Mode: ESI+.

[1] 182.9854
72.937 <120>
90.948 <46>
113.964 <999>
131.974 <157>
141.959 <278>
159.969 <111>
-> Reads as inorganic or metal-containing ion. Estimated probability 0.80. Eluted at 13 s.

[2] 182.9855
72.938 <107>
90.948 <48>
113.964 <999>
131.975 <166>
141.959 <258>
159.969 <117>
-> Reads as inorganic or metal-containing ion. Estimated probability 0.80. Eluted at 23 s.

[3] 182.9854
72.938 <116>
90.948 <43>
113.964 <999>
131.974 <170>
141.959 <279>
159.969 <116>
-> Reads as inorganic or metal-containing ion. Estimated probability 0.80. Eluted at 2 s.

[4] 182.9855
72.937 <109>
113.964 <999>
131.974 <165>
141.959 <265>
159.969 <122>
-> Reads as inorganic or metal-containing ion. Estimated probability 0.80. Eluted at 28 s.

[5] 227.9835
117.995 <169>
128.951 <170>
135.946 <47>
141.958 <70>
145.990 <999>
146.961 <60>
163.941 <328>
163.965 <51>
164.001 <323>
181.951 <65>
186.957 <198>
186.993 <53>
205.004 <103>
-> Reads as inorganic or metal-containing ion. Estimated probability 0.80. Eluted at 35 s.

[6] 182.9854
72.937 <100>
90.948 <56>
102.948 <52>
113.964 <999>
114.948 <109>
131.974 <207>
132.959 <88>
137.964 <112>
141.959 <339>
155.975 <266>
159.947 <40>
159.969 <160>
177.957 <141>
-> Reads as inorganic or metal-containing ion. Estimated probability 0.80. Eluted at 34 s.

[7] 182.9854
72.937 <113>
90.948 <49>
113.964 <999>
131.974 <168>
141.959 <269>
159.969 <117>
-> Reads as inorganic or metal-containing ion. Estimated probability 0.80. Eluted at 18 s.

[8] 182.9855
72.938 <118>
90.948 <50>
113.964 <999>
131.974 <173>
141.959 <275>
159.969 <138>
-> Reads as inorganic or metal-containing ion. Estimated probability 0.80. Eluted at 8 s.

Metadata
Source given for the study: AH 48
Mass spectrometer: Q Exactive
Title: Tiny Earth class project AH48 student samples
Tags: Tiny Earth, AH 48, student experiment
